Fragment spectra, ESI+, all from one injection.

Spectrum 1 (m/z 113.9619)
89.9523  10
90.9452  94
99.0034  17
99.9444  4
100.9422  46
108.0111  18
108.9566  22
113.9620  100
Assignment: Reads as inorganic or metal-containing ion. This scan alone may not settle the call. Confidence 0.73. It comes off at 694 s.

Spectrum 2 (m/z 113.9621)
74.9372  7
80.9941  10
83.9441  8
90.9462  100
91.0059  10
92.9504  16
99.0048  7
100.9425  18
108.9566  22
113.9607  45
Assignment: Reads as inorganic or metal-containing ion. Confidence 0.80. It comes off at 695 s.

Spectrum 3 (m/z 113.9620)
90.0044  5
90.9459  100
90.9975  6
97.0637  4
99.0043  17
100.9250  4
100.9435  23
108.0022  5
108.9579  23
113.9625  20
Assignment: Reads as inorganic or metal-containing ion. Confidence 0.80. It comes off at 695 s.

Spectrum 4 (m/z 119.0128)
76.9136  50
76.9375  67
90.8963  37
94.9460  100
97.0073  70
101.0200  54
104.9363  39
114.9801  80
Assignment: Reads as inorganic or metal-containing ion. This scan alone may not settle the call. Confidence 0.75. It comes off at 696 s.

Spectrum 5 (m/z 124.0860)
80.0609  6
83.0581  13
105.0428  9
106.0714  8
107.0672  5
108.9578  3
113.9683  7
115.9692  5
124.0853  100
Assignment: Composition C6H10N3+; not identified further. This scan alone may not settle the call. It comes off at 700 s.

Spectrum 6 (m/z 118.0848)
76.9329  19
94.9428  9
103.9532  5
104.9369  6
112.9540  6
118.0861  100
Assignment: Reads as inorganic or metal-containing ion. This scan alone may not settle the call. Confidence 0.78. It comes off at 703 s.

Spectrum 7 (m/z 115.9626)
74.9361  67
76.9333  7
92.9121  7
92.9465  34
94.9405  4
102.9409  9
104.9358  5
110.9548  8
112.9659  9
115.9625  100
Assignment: Reads as inorganic or metal-containing ion. This scan alone may not settle the call. Confidence 0.75. It comes off at 725 s.

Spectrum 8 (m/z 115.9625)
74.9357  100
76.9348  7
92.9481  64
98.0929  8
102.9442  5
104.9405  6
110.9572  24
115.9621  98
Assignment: Reads as inorganic or metal-containing ion. This scan alone may not settle the call. Confidence 0.70. It comes off at 726 s.

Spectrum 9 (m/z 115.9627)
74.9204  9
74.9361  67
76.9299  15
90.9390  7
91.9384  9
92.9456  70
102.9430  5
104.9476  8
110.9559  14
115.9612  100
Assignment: Reads as inorganic or metal-containing ion. This scan alone may not settle the call. Confidence 0.73. It comes off at 731 s.

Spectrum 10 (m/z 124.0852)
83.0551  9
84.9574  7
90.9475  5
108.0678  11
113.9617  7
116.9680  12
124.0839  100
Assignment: Reads as inorganic or metal-containing ion. This scan alone may not settle the call. Confidence 0.67. It comes off at 732 s.

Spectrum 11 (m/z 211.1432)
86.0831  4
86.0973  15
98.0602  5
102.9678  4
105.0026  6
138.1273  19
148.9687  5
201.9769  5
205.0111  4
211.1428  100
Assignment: Composition C11H19N2O2+; not identified further. This scan alone may not settle the call. It comes off at 745 s.

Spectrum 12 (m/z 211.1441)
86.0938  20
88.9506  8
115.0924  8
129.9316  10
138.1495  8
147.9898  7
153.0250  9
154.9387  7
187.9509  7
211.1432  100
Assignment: Composition C11H19N2O2+; not identified further. This scan alone may not settle the call. It comes off at 746 s.

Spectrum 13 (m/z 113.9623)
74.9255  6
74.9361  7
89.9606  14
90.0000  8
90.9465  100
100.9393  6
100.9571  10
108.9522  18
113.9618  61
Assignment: Probably not a sample metabolite as such: iron adduct ion, FeC2H4NO+. This scan alone may not settle the call. Confidence 0.89. It comes off at 748 s.

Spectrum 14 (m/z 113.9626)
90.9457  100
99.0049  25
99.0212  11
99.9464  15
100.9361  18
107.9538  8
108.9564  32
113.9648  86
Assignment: Reads as inorganic or metal-containing ion. Confidence 0.80. It comes off at 749 s.

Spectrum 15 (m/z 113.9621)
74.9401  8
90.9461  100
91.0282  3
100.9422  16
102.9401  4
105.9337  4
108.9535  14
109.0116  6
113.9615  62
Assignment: Probably not a sample metabolite as such: iron adduct ion, FeC2H4NO+. This scan alone may not settle the call. Confidence 0.88. It comes off at 750 s.

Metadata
Organism: Raoultella ornithinolytica
Instrument: maXis 4G
Material: culture supernatant
Extract: solid-phase extraction, methanol eluate
Medium: tryptic soy broth
Dataset: AMG Bloom Attack
MassIVE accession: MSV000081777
